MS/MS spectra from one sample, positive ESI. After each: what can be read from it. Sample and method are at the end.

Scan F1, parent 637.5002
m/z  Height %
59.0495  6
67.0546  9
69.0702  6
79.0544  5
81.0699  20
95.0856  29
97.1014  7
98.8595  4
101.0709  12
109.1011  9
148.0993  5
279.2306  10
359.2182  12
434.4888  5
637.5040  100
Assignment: By mass alone: 109.1011 C8H13+, 101.0709 C4H9N2O+, 97.1014 C7H13+, 95.0856 C7H11+, 81.0699 C6H9+, 79.0544 C6H7+, 69.0702 C5H9+, 67.0546 C5H7+, 59.0495 C3H7O+. Eluted at 5.8 min.

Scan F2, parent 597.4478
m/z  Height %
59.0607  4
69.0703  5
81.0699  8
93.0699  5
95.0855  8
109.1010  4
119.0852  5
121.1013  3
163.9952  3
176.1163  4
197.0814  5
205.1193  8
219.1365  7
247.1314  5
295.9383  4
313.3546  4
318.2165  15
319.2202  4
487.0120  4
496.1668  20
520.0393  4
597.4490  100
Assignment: Ion formula probably C36H62NaO5+. Another ion of the same compound would help confirm this. Confidence 0.52. Eluted at 5.8 min.
Fragment ions: m/z 597.4490 C36H62NaO5+ (precursor); m/z 205.1193 C11H18NaO2+; m/z 197.0814 C10H13O4+; m/z 121.1013 C9H13+; m/z 119.0852 C9H11+; m/z 109.1010 C8H13+; m/z 95.0855 C7H11+; m/z 93.0699 C7H9+; m/z 81.0699 C6H9+; m/z 69.0703 C5H9+

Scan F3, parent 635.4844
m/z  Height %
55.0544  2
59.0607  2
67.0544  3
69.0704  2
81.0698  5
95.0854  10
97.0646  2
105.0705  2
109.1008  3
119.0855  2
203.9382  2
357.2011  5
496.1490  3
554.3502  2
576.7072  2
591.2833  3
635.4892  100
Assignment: By mass alone: 119.0855 C9H11+, 109.1008 C8H13+, 105.0705 C8H9+, 95.0854 C7H11+, 81.0698 C6H9+, 69.0704 C5H9+, 67.0544 C5H7+, 59.0607 C2H7N2+, 55.0544 C4H7+. Candidate ion formulas, none certain: C33H67N2O9+ 0.10. Eluted at 5.9 min.

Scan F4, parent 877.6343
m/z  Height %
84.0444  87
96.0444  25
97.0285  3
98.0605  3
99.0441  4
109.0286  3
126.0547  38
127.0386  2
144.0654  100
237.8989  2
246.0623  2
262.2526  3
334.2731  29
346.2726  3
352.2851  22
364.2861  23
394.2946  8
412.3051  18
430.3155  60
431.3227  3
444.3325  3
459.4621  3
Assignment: By mass alone: 144.0654 C6H10NO3+, 84.0444 C4H6NO+. Eluted at 5.9 min.

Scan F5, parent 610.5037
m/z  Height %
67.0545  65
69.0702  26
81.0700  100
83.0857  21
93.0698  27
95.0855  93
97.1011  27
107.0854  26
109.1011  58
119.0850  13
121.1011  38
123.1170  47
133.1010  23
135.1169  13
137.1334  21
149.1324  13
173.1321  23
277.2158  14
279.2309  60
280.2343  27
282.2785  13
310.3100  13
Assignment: A weak lead: FA 36:4;O4, C36H64O6, [M+NH4]+. Confidence 0.51. Eluted at 5.9 min.
Fragment ions: m/z 310.3100 C20H40NO+; m/z 282.2785 C18H36NO+; m/z 279.2309 C18H31O2+; m/z 277.2158 C18H29O2+; m/z 173.1321 C13H17+; m/z 149.1324 C11H17+; m/z 135.1169 C10H15+; m/z 133.1010 C10H13+; m/z 123.1170 C9H15+; m/z 121.1011 C9H13+; m/z 119.0850 C9H11+; m/z 109.1011 C8H13+; m/z 107.0854 C8H11+; m/z 97.1011 C7H13+; m/z 95.0855 C7H11+; m/z 93.0698 C7H9+; m/z 83.0857 C6H11+; m/z 81.0700 C6H9+; m/z 69.0702 C5H9+; m/z 67.0545 C5H7+

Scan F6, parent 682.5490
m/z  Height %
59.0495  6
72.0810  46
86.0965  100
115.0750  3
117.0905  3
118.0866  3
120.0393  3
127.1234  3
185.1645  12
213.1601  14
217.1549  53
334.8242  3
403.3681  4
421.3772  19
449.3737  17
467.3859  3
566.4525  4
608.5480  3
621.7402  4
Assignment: Ion C37H72N5O6+, likely [M+NH4]+ of C37H68N4O6; structure open. Confidence 0.72. Eluted at 5.9 min.
Fragment ions: m/z 566.4525 C32H60N3O5+; m/z 449.3737 C27H49N2O3+; m/z 217.1549 C10H21N2O3+; m/z 213.1601 C11H21N2O2+; m/z 185.1645 C10H21N2O+; m/z 86.0965 C5H12N+; m/z 72.0810 C4H10N+; m/z 59.0495 C3H7O+

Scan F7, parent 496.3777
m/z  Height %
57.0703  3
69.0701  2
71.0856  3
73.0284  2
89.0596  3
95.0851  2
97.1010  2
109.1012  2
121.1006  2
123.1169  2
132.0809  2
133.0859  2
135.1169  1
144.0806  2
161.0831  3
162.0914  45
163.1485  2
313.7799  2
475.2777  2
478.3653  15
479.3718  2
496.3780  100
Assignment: Ion formula probably C32H50NO3+. Confidence 0.75. Eluted at 5.9 min.
Fragment ions: m/z 496.3780 C32H50NO3+ (precursor); m/z 478.3653 C32H48NO2+ loss of H2O; m/z 162.0914 C10H12NO+; m/z 123.1169 C9H15+; m/z 97.1010 C7H13+; m/z 95.0851 C7H11+; m/z 73.0284 C3H5O2+; m/z 71.0856 C5H11+; m/z 69.0701 C5H9+; m/z 57.0703 C4H9+

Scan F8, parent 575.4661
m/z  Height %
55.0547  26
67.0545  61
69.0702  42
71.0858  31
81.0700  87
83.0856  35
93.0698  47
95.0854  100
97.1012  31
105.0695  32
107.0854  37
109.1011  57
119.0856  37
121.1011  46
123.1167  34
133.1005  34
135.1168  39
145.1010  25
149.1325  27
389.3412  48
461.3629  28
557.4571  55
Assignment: Ion formula probably C36H63O5+. Class: Glycerolipids. Confidence 0.86. Eluted at 6.0 min.
Fragment ions: m/z 557.4571 C36H61O4+ loss of H2O; m/z 461.3629 C29H49O4+; m/z 389.3412 C26H45O2+; m/z 149.1325 C11H17+; m/z 145.1010 C11H13+; m/z 135.1168 C10H15+; m/z 133.1005 C10H13+; m/z 123.1167 C9H15+; m/z 121.1011 C9H13+; m/z 119.0856 C9H11+; m/z 109.1011 C8H13+; m/z 107.0854 C8H11+; m/z 105.0695 C8H9+; m/z 97.1012 C7H13+; m/z 95.0854 C7H11+; m/z 93.0698 C7H9+; m/z 83.0856 C6H11+; m/z 81.0700 C6H9+; m/z 71.0858 C5H11+; m/z 69.0702 C5H9+; m/z 67.0545 C5H7+; m/z 55.0547 C4H7+

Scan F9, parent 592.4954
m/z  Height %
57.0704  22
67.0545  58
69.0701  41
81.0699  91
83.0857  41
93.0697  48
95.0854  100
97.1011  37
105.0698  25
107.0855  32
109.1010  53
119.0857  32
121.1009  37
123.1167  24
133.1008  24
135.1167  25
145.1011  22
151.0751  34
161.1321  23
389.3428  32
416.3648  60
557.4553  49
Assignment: Ion formula probably C36H66NO5+. A better scan would help confirm this. Confidence 0.74. Eluted at 6.0 min.
Fragment ions: m/z 557.4553 C36H61O4+ loss of H2O + NH3; m/z 416.3648 C28H48O2+•; m/z 389.3428 C26H45O2+; m/z 161.1321 C12H17+; m/z 151.0751 C9H11O2+; m/z 145.1011 C11H13+; m/z 135.1167 C10H15+; m/z 133.1008 C10H13+; m/z 123.1167 C9H15+; m/z 121.1009 C9H13+; m/z 119.0857 C9H11+; m/z 109.1010 C8H13+; m/z 107.0855 C8H11+; m/z 105.0698 C8H9+; m/z 97.1011 C7H13+; m/z 95.0854 C7H11+; m/z 93.0697 C7H9+; m/z 83.0857 C6H11+; m/z 81.0699 C6H9+; m/z 69.0701 C5H9+; m/z 67.0545 C5H7+; m/z 57.0704 C4H9+

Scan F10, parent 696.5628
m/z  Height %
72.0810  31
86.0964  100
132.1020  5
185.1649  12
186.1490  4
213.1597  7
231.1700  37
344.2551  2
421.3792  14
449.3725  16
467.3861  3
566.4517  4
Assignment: Ion C38H74N5O6+, likely [M+NH4]+ of C38H70N4O6; structure open. Confidence 0.89. Eluted at 6.0 min.
Fragment ions: m/z 449.3725 C27H49N2O3+; m/z 421.3792 C26H49N2O2+; m/z 231.1700 C11H23N2O3+; m/z 213.1597 C11H21N2O2+; m/z 186.1490 C10H20NO2+; m/z 185.1649 C10H21N2O+; m/z 132.1020 C6H14NO2+; m/z 86.0964 C5H12N+; m/z 72.0810 C4H10N+

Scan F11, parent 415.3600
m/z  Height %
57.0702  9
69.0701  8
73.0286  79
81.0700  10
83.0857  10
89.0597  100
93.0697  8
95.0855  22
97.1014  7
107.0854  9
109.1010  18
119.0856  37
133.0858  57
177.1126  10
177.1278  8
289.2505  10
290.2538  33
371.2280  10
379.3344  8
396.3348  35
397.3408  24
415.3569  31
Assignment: By mass alone: 119.0856 C9H11+, 109.1010 C8H13+, 107.0854 C8H11+, 97.1014 C7H13+, 95.0855 C7H11+, 93.0697 C7H9+, 89.0597 C4H9O2+, 83.0857 C6H11+, 81.0700 C6H9+, 73.0286 C3H5O2+, 69.0701 C5H9+, 57.0702 C4H9+. Eluted at 6.0 min.

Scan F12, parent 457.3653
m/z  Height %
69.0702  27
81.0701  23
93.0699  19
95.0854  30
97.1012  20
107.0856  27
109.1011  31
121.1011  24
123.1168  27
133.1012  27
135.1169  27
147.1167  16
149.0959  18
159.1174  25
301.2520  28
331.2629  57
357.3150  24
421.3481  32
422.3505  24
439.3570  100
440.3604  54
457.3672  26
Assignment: Ion C30H49O3+, likely [M+H]+ of C30H48O3; structure open. Confidence 0.82. Eluted at 6.0 min.
Chance of each structure for C30H48O3 [M+H]+: CC(C)=CCCC(C)(O)C1CCC2(C)C3CC=C4C(CCC(O)C4(C)C)C3(C)C(=O)CC12C 7%; CC(C)CCCC(C)C1CCC2(C)C3C(=O)CC4C(C)(C)C(=O)CCC4(C)C3C(=O)CC12C 7%; other 86%
Fragment ions: m/z 457.3672 C30H49O3+ (precursor); m/z 439.3570 C30H47O2+ loss of H2O; m/z 421.3481 C30H45O+ loss of 2 H2O; m/z 357.3150 C25H41O+; m/z 331.2629 C22H35O2+; m/z 301.2520 C21H33O+; m/z 159.1174 C12H15+; m/z 149.0959 C10H13O+; m/z 147.1167 C11H15+; m/z 135.1169 C10H15+; m/z 133.1012 C10H13+; m/z 123.1168 C9H15+; m/z 121.1011 C9H13+; m/z 109.1011 C8H13+; m/z 107.0856 C8H11+; m/z 97.1012 C7H13+; m/z 95.0854 C7H11+; m/z 93.0699 C7H9+; m/z 81.0701 C6H9+; m/z 69.0702 C5H9+

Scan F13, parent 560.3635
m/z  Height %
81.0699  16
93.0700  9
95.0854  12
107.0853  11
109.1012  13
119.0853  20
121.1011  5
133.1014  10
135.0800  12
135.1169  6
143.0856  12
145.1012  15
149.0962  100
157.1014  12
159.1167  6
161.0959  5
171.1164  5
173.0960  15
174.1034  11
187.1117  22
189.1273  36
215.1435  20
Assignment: By mass alone: 159.1167 C12H15+, 157.1014 C12H13+, 149.0962 C10H13O+, 145.1012 C11H13+, 143.0856 C11H11+, 135.1169 C10H15+, 133.1014 C10H13+, 121.1011 C9H13+, 119.0853 C9H11+, 109.1012 C8H13+, 107.0853 C8H11+, 95.0854 C7H11+, 93.0700 C7H9+, 81.0699 C6H9+. Candidate ion formulas, none certain: C25H54NO12+ 0.25. Eluted at 6.1 min.

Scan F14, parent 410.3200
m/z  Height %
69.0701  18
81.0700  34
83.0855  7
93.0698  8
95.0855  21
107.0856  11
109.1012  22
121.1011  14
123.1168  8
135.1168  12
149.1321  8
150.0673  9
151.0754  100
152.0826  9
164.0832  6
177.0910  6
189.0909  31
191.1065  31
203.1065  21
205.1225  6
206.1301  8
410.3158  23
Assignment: By mass alone: 149.1321 C11H17+, 135.1168 C10H15+, 123.1168 C9H15+, 121.1011 C9H13+, 109.1012 C8H13+, 107.0856 C8H11+, 95.0855 C7H11+, 93.0698 C7H9+, 83.0855 C6H11+, 81.0700 C6H9+, 69.0701 C5H9+. Eluted at 6.1 min.

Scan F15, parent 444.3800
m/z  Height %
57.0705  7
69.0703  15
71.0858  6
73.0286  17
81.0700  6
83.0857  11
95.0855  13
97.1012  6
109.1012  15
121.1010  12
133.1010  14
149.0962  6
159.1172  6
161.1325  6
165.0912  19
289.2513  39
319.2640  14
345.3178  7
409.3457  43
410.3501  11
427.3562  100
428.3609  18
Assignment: Candidate ion formulas, none certain: C29H50NO2+ 0.50. Under C29H50NO2+: fragments: 427.3562 C29H47O2+, 409.3457 C29H45O+, 319.2640 C21H35O2+, 289.2513 C20H33O+, 165.0912 C10H13O2+, 161.1325 C12H17+, 159.1172 C12H15+, 149.0962 C10H13O+, 133.1010 C10H13+, 121.1010 C9H13+, 109.1012 C8H13+, 97.1012 C7H13+, 95.0855 C7H11+, 83.0857 C6H11+, 81.0700 C6H9+, 73.0286 C3H5O2+, 71.0858 C5H11+, 69.0703 C5H9+, 57.0705 C4H9+. Eluted at 6.2 min.

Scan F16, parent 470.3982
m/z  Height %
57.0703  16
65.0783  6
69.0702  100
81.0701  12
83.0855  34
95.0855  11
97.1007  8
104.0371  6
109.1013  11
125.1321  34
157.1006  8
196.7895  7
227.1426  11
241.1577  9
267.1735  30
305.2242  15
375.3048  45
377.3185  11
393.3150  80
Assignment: Ion formula probably C31H52NO2+. Confidence 0.74. Eluted at 6.2 min.
Fragment ions: m/z 393.3150 C28H41O+ loss of C3H11NO; m/z 377.3185 C28H41+ loss of C3H11NO2; m/z 375.3048 C28H39+ loss of C3H13NO2; m/z 241.1577 C17H21O+; m/z 227.1426 C16H19O+; m/z 157.1006 C12H13+; m/z 125.1321 C9H17+; m/z 109.1013 C8H13+; m/z 97.1007 C7H13+; m/z 95.0855 C7H11+; m/z 83.0855 C6H11+; m/z 81.0701 C6H9+; m/z 69.0702 C5H9+; m/z 57.0703 C4H9+

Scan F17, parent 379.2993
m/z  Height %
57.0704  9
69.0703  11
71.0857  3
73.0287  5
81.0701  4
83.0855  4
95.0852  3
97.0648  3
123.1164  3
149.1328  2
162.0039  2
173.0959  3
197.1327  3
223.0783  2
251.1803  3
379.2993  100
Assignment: By mass alone: 149.1328 C11H17+, 123.1164 C9H15+, 95.0852 C7H11+, 83.0855 C6H11+, 81.0701 C6H9+, 73.0287 C3H5O2+, 71.0857 C5H11+, 69.0703 C5H9+, 57.0704 C4H9+. Eluted at 6.2 min.

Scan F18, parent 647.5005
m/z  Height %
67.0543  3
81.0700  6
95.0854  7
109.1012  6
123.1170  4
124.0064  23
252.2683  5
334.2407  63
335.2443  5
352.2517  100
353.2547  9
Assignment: Ion formula probably C38H72KO5+. Eluted at 6.2 min.
Fragment ions: m/z 352.2517 C23H37K+•; m/z 109.1012 C8H13+; m/z 95.0854 C7H11+; m/z 81.0700 C6H9+

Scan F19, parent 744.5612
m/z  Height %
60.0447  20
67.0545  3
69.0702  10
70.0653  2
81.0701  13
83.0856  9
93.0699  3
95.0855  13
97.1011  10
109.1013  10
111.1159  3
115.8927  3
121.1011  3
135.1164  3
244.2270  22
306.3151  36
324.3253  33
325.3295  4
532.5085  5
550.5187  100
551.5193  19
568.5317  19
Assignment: Ion C41H78NO10+, likely [M+H]+ of C41H77NO10; structure open. Confidence 0.90. Eluted at 6.2 min.
Chance of each structure for C41H77NO10 [M+H]+: CCCCCCCCCCCCC(O)C(=O)NC(COC1OC(C(=O)O)C(O)C(O)C1O)C(O)CCCCCCCCCC1CC1CCCCCC 30%; other 70%
Fragment ions: m/z 568.5317 C35H70NO4+; m/z 550.5187 C35H68NO3+; m/z 532.5085 C35H66NO2+; m/z 324.3253 C21H42NO+; m/z 306.3151 C21H40N+; m/z 244.2270 C14H30NO2+; m/z 109.1013 C8H13+; m/z 97.1011 C7H13+; m/z 95.0855 C7H11+; m/z 83.0856 C6H11+; m/z 81.0701 C6H9+; m/z 69.0702 C5H9+; m/z 60.0447 C2H6NO+

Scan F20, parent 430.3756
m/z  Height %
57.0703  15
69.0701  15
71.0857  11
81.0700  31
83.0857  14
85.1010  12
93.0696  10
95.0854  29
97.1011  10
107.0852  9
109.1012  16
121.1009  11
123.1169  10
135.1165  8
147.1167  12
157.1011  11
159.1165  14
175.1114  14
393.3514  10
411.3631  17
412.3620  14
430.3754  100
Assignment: Ion formula probably C29H49O2+. Class: Prenol lipids. The selected precursor is its M+1 isotope peak. Confidence 0.89. Eluted at 6.3 min.

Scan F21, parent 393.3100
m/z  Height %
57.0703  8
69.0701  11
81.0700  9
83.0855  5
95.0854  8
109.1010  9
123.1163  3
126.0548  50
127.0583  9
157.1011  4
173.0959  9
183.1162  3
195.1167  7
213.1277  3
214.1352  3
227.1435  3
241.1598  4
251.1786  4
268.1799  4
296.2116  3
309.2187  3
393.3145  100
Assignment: Candidate ion formulas, none certain: C23H41N2O3+ 0.52. Top candidate: [M+H]+ of C23H40N2O3. Under C23H41N2O3+: peaks explained: 309.2187 C17H29N2O3+, 213.1277 C15H17O+, 195.1167 C15H15+, 183.1162 C14H15+, 173.0959 C12H13O+, 157.1011 C12H13+, 126.0548 C6H8NO2+, 123.1163 C9H15+, 109.1010 C8H13+, 95.0854 C7H11+, 83.0855 C6H11+, 81.0700 C6H9+, 69.0701 C5H9+, 57.0703 C4H9+. Eluted at 6.3 min.

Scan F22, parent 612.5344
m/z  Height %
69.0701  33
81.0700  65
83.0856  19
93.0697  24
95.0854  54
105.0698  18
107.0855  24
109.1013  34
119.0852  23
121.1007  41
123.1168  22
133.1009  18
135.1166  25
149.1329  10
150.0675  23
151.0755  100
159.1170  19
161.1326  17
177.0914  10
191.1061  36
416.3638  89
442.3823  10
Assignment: Ion formula probably C40H70NO3+. Confidence 0.50. Eluted at 6.3 min.
Fragment ions: m/z 416.3638 C28H48O2+•; m/z 191.1061 C12H15O2+; m/z 177.0914 C11H13O2+; m/z 161.1326 C12H17+; m/z 159.1170 C12H15+; m/z 151.0755 C9H11O2+; m/z 150.0675 C9H10O2+•; m/z 149.1329 C11H17+; m/z 135.1166 C10H15+; m/z 133.1009 C10H13+; m/z 123.1168 C9H15+; m/z 121.1007 C9H13+; m/z 119.0852 C9H11+; m/z 109.1013 C8H13+; m/z 107.0855 C8H11+; m/z 105.0698 C8H9+; m/z 95.0854 C7H11+; m/z 93.0697 C7H9+; m/z 83.0856 C6H11+; m/z 81.0700 C6H9+; m/z 69.0701 C5H9+

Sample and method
Source given for the study: environmental samples
Acquired on: Q Exactive
Preparation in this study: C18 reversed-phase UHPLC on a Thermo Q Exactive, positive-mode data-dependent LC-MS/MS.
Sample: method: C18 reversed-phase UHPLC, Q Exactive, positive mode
Title: EMP 500 Metabolomics
